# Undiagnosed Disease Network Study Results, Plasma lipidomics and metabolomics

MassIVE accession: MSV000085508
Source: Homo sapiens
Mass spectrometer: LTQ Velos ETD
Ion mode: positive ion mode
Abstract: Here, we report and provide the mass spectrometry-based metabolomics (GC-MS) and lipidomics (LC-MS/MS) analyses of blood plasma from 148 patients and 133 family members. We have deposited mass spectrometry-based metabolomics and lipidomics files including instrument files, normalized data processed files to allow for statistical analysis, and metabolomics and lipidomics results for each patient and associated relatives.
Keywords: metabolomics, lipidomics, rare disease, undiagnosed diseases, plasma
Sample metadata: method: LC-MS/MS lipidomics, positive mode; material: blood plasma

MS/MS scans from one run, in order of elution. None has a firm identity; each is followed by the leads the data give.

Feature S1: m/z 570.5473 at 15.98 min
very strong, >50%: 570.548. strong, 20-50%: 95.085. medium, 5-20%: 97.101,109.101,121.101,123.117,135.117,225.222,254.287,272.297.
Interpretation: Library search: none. No confident formula. By mass alone: 135.117 C10H15+, 123.117 C9H15+, 121.101 C9H13+, 109.101 C8H13+, 97.101 C7H13+, 95.085 C7H11+.

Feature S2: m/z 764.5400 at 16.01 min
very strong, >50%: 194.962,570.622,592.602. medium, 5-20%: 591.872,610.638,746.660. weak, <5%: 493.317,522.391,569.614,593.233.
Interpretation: Ion formula probably C40H79NO10P+. A better scan would help confirm this. Much of the strong signal is not assigned to this ion.

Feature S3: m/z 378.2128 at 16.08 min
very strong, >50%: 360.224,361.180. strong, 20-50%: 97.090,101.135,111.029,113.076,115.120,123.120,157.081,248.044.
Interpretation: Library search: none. No confident formula.

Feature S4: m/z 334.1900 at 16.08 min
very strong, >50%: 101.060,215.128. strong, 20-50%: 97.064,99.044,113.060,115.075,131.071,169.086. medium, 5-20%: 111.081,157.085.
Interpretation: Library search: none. No confident formula. By mass alone: 131.071 C6H11O3+, 111.081 C7H11O+.

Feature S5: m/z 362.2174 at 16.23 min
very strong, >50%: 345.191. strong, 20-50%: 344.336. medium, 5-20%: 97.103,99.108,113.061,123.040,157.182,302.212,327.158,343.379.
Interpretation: Ion C17H32NO7+, likely [M+NH4]+ of C17H28O7; structure open. A better scan would help confirm this. (p = 0.75).
Assigned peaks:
345.191 C17H29O7+
113.061 C6H9O2+

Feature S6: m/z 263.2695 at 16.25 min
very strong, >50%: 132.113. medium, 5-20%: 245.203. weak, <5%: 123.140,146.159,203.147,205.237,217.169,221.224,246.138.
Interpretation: Ion formula probably C14H35N2O2+. A better scan would help confirm this.

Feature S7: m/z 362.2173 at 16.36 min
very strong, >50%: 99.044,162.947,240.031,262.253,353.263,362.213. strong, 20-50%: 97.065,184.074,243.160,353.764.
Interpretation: Composition C17H32NO7+; not identified further. A better scan would help confirm this.

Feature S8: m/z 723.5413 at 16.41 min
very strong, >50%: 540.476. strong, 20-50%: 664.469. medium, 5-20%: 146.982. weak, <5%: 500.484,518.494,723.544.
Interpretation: A weak lead: SM 34:2;O2, C39H77N2O6P, [M+Na]+. (p = 0.55).
Assigned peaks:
723.544 C39H77N2NaO6P+ (precursor)
664.469 C36H68NNaO6P+
146.982 C2H5NaO4P+

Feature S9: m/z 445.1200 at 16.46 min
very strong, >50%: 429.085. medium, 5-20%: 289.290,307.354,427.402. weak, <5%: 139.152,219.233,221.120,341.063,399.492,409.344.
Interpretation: Likely siloxane background ion. A better scan would help confirm this. (p = 0.93)

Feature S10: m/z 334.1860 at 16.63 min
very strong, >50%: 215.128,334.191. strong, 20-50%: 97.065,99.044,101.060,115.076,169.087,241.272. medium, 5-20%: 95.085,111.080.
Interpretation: Ion formula probably C15H28NO7+. The call may need more than this one scan. (p = 0.81).
Assigned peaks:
215.128 C11H19O4+
169.087 C9H13O3+
115.076 C6H11O2+
111.080 C7H11O+
101.060 C5H9O2+
99.044 C5H7O2+
97.065 C6H9O+
95.085 C7H11+

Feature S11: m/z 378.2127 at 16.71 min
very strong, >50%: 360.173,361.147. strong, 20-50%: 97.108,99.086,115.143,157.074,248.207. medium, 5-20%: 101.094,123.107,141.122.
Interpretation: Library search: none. No confident formula.

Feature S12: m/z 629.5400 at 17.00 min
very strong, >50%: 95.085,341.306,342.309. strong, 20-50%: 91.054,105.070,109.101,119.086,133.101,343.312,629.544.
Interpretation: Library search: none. No confident formula. By mass alone: 133.101 C10H13+, 119.086 C9H11+, 109.101 C8H13+, 105.070 C8H9+, 95.085 C7H11+, 91.054 C7H7+. Commonly read as 91.054 (benzyl or tropylium), though other structures fit.

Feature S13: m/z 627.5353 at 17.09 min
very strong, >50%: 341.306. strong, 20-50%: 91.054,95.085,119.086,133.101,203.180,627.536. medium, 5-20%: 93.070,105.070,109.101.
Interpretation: Ion formula probably C41H71O4+.
Assigned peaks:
627.536 C41H71O4+ (precursor)
341.306 C21H41O3+
203.180 C15H23+
133.101 C10H13+
119.086 C9H11+
109.101 C8H13+
105.070 C8H9+
95.085 C7H11+
93.070 C7H9+
91.054 C7H7+

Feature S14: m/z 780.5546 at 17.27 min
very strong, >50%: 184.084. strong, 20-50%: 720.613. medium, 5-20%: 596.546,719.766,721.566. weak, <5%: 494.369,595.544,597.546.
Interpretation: Ion formula probably C44H79NO8P+.

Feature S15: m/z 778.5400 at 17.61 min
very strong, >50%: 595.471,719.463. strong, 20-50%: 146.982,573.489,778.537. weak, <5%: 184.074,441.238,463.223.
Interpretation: Ion formula probably C42H78NNaO8P+. Likely class: Glycerophospholipids. (p = 0.51).
Assigned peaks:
778.537 C42H78NNaO8P+ (precursor)
719.463 C39H69NaO8P+
146.982 C2H5NaO4P+

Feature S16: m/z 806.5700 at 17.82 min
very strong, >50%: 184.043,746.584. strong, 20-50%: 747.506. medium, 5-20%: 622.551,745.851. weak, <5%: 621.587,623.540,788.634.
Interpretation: Likely the lipid PC 38:6 (C46H80NO8P, [M+H]+). (p = 0.74)

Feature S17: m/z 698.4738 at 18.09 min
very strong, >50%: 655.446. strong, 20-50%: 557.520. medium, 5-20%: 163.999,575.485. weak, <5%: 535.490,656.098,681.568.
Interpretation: Composition C36H70NNaO8P+; not identified further. A better scan would help confirm this. Much of the strong signal is not assigned to this ion.

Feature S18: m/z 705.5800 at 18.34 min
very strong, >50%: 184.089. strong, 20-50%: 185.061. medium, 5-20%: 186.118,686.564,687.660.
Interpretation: Ion formula probably C40H82O7P+. A better scan would help confirm this. (p = 0.71).
Assigned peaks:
184.089 C13H12O+•

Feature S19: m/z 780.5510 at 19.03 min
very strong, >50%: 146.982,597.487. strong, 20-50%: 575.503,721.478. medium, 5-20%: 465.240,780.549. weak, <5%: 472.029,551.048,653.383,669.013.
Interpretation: Ion C42H80NNaO8P+, likely [M+Na]+ of C42H80NO8P; structure open. Likely class: Glycerophospholipids. (p = 0.82).
Assigned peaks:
780.549 C42H80NNaO8P+ (precursor)
721.478 C39H71NaO8P+
465.240 C23H39NaO6P+
146.982 C2H5NaO4P+

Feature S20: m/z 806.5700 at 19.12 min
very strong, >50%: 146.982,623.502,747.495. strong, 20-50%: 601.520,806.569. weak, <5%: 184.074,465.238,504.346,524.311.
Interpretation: Likely the lipid PC 36:3 (C44H82NO8P, [M+Na]+). (p = 0.83).
Assigned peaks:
806.569 C44H82NNaO8P+ (precursor)
747.495 C41H73NaO8P+
146.982 C2H5NaO4P+

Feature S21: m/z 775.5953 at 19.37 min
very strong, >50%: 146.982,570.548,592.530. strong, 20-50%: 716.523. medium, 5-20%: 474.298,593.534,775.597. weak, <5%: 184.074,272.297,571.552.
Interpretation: Ion formula probably C42H84N2O8P+. A better scan would help confirm this. (p = 0.80).
Assigned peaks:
775.597 C42H84N2O8P+ (precursor)
716.523 C39H75NO8P+
592.530 C37H70NO4+
474.298 C24H45NO6P+

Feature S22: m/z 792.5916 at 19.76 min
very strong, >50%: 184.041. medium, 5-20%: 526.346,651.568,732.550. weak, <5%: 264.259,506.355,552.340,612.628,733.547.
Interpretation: Ion formula probably C46H83NO7P+. A better scan would help confirm this. Much of the strong signal is not assigned to this ion.

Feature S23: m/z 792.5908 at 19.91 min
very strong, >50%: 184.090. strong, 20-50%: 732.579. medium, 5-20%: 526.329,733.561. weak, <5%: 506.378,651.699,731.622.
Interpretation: Ion formula probably C46H83NO7P+. A better scan would help confirm this.

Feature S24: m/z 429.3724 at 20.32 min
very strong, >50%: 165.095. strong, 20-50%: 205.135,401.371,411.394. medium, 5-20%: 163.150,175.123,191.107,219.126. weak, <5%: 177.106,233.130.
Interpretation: Composition C29H49O2+; not identified further. A better scan would help confirm this. Much of the strong signal is not assigned to this ion.

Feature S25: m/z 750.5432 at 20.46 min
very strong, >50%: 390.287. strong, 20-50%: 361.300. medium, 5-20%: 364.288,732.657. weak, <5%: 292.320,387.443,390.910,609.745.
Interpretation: Composition C43H77NO7P+; not identified further. A better scan would help confirm this.

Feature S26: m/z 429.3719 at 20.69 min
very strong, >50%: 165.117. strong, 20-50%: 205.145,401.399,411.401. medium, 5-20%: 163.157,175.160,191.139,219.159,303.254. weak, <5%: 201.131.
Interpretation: Ion formula probably C29H49O2+. A better scan would help confirm this. Much of the strong signal is not assigned to this ion.

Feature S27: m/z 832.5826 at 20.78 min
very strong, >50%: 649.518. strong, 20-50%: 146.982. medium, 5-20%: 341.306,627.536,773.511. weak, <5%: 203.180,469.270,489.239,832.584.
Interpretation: A weak lead: PC 38:4, C46H84NO8P, [M+Na]+. (p = 0.50).
Assigned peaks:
832.584 C46H84NNaO8P+ (precursor)
773.511 C43H75NaO8P+
489.239 C25H39NaO6P+
341.306 C21H41O3+
146.982 C2H5NaO4P+

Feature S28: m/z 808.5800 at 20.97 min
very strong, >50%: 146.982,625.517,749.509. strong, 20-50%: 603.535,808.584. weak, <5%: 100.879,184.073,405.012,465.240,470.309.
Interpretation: Ion formula probably C44H84NNaO8P+. Likely class: Glycerophospholipids. (p = 0.64).
Assigned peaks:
808.584 C44H84NNaO8P+ (precursor)
749.509 C41H75NaO8P+
146.982 C2H5NaO4P+

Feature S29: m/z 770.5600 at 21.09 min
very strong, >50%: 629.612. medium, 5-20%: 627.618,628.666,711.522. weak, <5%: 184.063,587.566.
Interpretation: Ion formula probably C43H79NO8P+.

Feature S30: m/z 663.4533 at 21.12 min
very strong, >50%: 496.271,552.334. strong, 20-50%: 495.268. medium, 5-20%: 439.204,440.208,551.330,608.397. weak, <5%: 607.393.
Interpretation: Likely Tris(2,4-di-tert-butylphenyl)phosphate, CC(C)(C)c1ccc(OP(=O)(Oc2ccc(C(C)(C)C)cc2C(C)(C)C)Oc2ccc(C(C)(C)C)cc2C(C)(C)C)c(C(C)(C)C)c1 (C42H63O4P, [M+H]+).

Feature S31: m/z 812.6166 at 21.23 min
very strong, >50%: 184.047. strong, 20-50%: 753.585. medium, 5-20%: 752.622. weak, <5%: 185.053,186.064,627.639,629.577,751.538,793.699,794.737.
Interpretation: Composition C46H87NO8P+; not identified further. A better scan would help confirm this.

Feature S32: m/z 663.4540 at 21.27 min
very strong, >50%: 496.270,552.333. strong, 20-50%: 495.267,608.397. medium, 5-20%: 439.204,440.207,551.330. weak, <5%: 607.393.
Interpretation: Likely Tris(2,4-di-tert-butylphenyl)phosphate, CC(C)(C)c1ccc(OP(=O)(Oc2ccc(C(C)(C)C)cc2C(C)(C)C)Oc2ccc(C(C)(C)C)cc2C(C)(C)C)c(C(C)(C)C)c1 (C42H63O4P, [M+H]+).

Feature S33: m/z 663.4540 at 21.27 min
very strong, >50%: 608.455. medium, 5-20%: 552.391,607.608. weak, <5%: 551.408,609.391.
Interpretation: Composition C42H64O4P+; not identified further. A better scan would help confirm this. Much of the strong signal is not assigned to this ion.

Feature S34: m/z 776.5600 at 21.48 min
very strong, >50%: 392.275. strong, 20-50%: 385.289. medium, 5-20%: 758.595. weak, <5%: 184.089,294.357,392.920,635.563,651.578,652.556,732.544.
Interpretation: Ion formula probably C45H79NO7P+. A better scan would help confirm this.
